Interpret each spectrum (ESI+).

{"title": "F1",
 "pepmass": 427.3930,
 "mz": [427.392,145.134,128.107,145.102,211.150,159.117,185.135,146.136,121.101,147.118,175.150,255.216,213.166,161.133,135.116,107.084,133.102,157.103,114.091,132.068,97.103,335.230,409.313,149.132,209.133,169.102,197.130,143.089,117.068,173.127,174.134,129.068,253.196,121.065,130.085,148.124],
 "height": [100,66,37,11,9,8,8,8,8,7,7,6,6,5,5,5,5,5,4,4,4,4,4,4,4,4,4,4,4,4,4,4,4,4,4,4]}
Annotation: Candidate ion formulas, none certain: C25H51N2O3+ (score 0.60, explains 80%). If right, neutral C25H50N2O3, [M+H]+. Under C25H51N2O3+: fragments: 211.150 C16H19+, 185.135 C14H17+, 159.117 C12H15+, 145.134 C7H17N2O+, 145.102 C11H13+, 128.107 C7H14NO+. Retention 445 s.

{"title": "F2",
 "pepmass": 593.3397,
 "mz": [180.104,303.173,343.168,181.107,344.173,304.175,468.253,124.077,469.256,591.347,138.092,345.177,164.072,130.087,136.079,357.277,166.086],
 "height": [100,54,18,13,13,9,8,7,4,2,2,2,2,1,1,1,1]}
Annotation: Fragment formulas: 303.173 C17H23N2O3+, 180.104 C10H14NO2+, 124.077 C7H10NO+. Tentatively Urobilinogen, CCC1=C(C)C(Cc2[nH]c(Cc3[nH]c(CC4NC(=O)C(C)=C4CC)c(C)c3CCC(=O)O)c(CCC(=O)O)c2C)NC1=O (C33H44N4O6, [M+H]+). (p = 0.69). Retention 438 s.
Ranked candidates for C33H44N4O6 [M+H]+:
Urobilinogen, CCC1=C(C)C(Cc2[nH]c(Cc3[nH]c(CC4NC(=O)C(C)=C4CC)c(C)c3CCC(=O)O)c(CCC(=O)O)c2C)NC1=O (69%)
CCC1=C(C)C(Cc2[nH]c(Cc3[nH]c(CC4NC(=O)C(CC)=C4C)c(C)c3CCC(=O)O)c(CCC(=O)O)c2C)NC1=O (6%)
none of these (25%)

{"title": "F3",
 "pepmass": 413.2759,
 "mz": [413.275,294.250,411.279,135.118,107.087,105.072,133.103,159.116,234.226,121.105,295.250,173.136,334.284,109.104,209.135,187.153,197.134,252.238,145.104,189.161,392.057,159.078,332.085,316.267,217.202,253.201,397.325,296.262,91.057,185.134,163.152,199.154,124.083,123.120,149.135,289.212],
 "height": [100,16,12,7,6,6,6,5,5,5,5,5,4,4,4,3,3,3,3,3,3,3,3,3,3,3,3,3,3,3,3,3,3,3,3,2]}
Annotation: By mass alone: 135.118 C10H15+, 107.087 C8H11+. Retention 453 s.

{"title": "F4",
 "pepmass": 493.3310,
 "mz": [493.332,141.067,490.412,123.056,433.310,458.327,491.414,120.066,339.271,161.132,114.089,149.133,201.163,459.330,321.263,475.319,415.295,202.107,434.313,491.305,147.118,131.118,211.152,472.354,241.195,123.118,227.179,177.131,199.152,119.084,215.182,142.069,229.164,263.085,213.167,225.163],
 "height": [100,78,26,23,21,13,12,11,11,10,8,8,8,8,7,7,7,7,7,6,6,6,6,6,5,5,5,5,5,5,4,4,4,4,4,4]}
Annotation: Mass differences fit C2H4O2 to 433.310. By mass alone: 147.118 C11H15+, 123.118 C9H15+, 120.066 C4H10NO3+. Retention 437 s.

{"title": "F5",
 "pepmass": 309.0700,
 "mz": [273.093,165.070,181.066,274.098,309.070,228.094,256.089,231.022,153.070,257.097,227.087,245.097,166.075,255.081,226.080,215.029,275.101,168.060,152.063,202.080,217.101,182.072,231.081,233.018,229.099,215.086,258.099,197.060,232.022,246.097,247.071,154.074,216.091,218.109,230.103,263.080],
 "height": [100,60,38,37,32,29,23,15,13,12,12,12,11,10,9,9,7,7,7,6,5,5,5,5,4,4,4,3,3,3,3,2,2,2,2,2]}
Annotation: Mass differences fit HCl to 273.093, C6H6 to 231.022. Candidate ion formulas, none certain: C19H14ClO2+ (score 0.37, explains 83%). Retention 445 s.

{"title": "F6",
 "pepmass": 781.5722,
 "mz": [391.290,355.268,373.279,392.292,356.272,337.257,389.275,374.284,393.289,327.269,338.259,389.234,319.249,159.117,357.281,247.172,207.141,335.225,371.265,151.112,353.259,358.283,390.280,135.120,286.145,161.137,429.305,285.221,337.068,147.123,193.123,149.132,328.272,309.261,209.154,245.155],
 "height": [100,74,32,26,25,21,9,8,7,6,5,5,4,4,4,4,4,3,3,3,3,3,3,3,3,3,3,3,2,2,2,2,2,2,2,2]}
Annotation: Ion formula C48H77O8+; adduct and structure open. Much of the strong signal is not assigned to this ion. Retention 455 s.

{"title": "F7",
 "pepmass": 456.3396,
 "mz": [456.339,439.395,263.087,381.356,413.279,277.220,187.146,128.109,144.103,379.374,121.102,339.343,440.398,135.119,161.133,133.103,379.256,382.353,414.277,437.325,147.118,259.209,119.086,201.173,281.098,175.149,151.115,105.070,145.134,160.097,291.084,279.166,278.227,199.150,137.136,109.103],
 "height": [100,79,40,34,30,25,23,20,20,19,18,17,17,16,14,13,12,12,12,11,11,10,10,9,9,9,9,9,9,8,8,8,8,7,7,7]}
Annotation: By mass alone: 147.118 C11H15+, 144.103 C7H14NO2+, 133.103 C10H13+, 128.109 C7H14NO+, 121.102 C9H13+, 119.086 C9H11+, 109.103 C8H13+, 105.070 C8H9+. Retention 452 s.

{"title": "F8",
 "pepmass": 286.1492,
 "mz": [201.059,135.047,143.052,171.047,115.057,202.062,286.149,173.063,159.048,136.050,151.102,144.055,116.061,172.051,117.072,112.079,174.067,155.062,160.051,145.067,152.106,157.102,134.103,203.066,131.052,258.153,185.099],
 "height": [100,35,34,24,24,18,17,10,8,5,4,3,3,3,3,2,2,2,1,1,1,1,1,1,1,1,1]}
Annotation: Candidate ion formulas, none certain: C14H24NO3S+ (score 0.66, explains 67%). If right, neutral C14H23NO3S, [M+H]+. Retention 453 s.

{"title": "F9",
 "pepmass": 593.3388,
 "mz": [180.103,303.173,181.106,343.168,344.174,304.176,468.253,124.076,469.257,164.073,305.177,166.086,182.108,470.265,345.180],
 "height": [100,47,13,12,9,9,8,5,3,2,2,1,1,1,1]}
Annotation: Fragments: 180.103 C10H14NO2+, 124.076 C7H10NO+. Tentatively Urobilinogen, CCC1=C(C)C(Cc2[nH]c(Cc3[nH]c(CC4NC(=O)C(C)=C4CC)c(C)c3CCC(=O)O)c(CCC(=O)O)c2C)NC1=O (C33H44N4O6, [M+H]+). Class: Tetrapyrroles and derivatives. (p = 0.65). Retention 445 s.
Ranked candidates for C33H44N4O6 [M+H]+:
Urobilinogen, CCC1=C(C)C(Cc2[nH]c(Cc3[nH]c(CC4NC(=O)C(C)=C4CC)c(C)c3CCC(=O)O)c(CCC(=O)O)c2C)NC1=O (65%)
CCC1=C(C)C(Cc2[nH]c(Cc3[nH]c(CC4NC(=O)C(CC)=C4C)c(C)c3CCC(=O)O)c(CCC(=O)O)c2C)NC1=O (6%)
none of these (29%)

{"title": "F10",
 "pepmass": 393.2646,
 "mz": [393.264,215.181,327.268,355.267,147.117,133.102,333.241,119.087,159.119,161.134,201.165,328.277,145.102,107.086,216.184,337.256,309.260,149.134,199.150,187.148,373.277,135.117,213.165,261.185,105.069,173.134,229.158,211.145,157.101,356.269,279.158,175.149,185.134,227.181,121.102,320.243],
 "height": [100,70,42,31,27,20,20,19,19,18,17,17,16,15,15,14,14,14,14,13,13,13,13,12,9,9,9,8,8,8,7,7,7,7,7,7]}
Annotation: Mass differences fit C2H4O2 to 333.241. Peaks explained: 333.241 C19H34NaO3+, 215.181 C16H23+, 159.119 C12H15+, 147.117 C11H15+, 133.102 C10H13+, 119.087 C9H11+. Best ion formula, uncertain: C21H38NaO5+. (p = 0.50). Retention 442 s.

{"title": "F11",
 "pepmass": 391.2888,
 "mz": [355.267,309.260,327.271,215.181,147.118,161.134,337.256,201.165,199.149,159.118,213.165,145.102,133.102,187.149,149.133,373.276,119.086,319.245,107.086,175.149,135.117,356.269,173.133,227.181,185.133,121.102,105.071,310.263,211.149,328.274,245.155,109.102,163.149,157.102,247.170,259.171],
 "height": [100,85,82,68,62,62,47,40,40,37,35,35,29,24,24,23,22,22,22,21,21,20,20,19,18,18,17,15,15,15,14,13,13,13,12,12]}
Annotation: Mass differences fit H2O to 373.276, 2 H2O to 355.267, 3 H2O to 337.256, CH2O2 + H2O to 327.271. Ion C24H39O4+, likely [M+H]+ of C24H38O4; structure open. (p = 0.84). Retention 448 s.
Ranked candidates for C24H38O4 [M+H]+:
3alpha,12beta-Dihydroxy-5beta-chol-9(11)-en-24-oic Acid, CC(CCC(=O)O)C1CCC2C3CCC4CC(O)CCC4(C)C3=CC(O)C12C (30%)
7beta-Hydroxy-12-oxo-5beta-cholan-24-oic Acid, CC(CCC(=O)O)C1CCC2C3C(O)CC4CCCCC4(C)C3CC(=O)C12C (8%)
3a,7k-chenodeoxy-cholic-acid, CC(CCC(=O)O)C1CCC2C3C(=O)CC4CC(O)CCC4(C)C3CCC12C (5%)
CC(CC(O)C(=O)O)C1CCC2C3CCC4CCCCC4(C)C3CC(=O)C12C (4%)
none of these (53%)

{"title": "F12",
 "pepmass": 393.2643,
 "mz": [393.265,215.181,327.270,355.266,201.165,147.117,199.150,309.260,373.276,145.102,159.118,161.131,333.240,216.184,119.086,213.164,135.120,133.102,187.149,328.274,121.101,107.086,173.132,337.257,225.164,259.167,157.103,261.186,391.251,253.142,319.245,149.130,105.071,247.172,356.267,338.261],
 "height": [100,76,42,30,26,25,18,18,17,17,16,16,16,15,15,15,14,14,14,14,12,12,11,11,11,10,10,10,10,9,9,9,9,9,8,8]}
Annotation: Mass differences fit C2H4O2 to 333.240. Peaks explained: 215.181 C16H23+, 201.165 C15H21+. Best ion formula, uncertain: C21H38NaO5+. (p = 0.50). Retention 441 s.

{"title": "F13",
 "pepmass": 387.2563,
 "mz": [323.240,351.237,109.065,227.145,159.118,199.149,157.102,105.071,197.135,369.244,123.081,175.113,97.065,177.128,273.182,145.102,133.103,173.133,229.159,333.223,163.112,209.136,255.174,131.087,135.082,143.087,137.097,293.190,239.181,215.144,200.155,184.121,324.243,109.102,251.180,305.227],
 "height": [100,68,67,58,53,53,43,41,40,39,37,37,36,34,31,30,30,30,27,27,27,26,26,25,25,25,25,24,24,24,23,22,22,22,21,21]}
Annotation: Mass differences fit H2O to 369.244, 3 H2O to 333.223, CH2O2 + H2O to 323.240. Peaks explained: 323.240 C23H31O+, 227.145 C16H19O+, 159.118 C12H15+, 109.065 C7H9O+. Tentatively 3,12-Dioxochol-4-en-24-oic Acid, CC(CCC(=O)O)C1CCC2C3CCC4=CC(=O)CCC4(C)C3CC(=O)C12C (C24H34O4, [M+H]+). (p = 0.57). Retention 438 s.
Ranked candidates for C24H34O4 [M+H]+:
3,12-Dioxochol-4-en-24-oic Acid, CC(CCC(=O)O)C1CCC2C3CCC4=CC(=O)CCC4(C)C3CC(=O)C12C (57%)
none of these (43%)

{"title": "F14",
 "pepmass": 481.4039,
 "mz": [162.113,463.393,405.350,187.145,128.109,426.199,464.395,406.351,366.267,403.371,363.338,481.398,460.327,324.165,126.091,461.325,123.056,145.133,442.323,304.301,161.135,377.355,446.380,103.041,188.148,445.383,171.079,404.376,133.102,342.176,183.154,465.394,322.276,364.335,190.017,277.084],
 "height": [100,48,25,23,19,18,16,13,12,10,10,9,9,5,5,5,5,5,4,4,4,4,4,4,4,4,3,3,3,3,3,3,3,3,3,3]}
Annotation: Mass differences fit H2O to 463.393. Ion C28H53N2O4+, likely [M+H]+ of C28H52N2O4; structure open. This scan alone may not settle the call. (p = 0.79). Retention 447 s.

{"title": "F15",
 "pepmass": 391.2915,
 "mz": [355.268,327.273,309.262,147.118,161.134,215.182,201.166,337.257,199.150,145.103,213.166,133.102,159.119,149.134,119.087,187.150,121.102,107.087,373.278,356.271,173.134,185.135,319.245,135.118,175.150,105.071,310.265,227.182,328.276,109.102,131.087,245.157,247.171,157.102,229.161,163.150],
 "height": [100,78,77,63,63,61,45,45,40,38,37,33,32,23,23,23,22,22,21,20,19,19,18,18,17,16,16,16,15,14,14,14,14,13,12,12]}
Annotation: Mass differences fit H2O to 373.278, 2 H2O to 355.268, 3 H2O to 337.257, CH2O2 + H2O to 327.273. By mass alone: 149.134 C11H17+, 147.118 C11H15+, 135.118 C10H15+, 133.102 C10H13+, 121.102 C9H13+, 119.087 C9H11+, 107.087 C8H11+, 105.071 C8H9+. Candidate ion formulas, none certain: C21H43O4S+ (score 0.31, explains 97%). Retention 449 s.

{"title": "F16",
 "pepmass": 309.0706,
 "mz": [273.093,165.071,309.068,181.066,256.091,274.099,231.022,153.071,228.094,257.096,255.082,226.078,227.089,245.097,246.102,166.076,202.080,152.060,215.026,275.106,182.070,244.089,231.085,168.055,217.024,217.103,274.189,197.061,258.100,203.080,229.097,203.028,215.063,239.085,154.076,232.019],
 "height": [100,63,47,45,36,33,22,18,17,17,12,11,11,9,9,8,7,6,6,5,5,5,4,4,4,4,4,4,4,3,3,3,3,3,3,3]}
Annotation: Mass differences fit HCl to 273.093, C6H6 to 231.022. Candidate ion formulas, none certain: C16H15ClFO3+ (score 0.31, explains 91%); C19H14ClO2+ (score 0.10, explains 84%). Retention 446 s.

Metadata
Listed for the study as a whole: Homo sapiens, Rattus norvegicus
Acquired on: maXis
Preparation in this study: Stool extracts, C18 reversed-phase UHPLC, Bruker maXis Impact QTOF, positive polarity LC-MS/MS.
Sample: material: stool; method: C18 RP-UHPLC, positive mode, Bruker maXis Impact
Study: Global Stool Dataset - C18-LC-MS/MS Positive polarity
Tags: Stool
Accession: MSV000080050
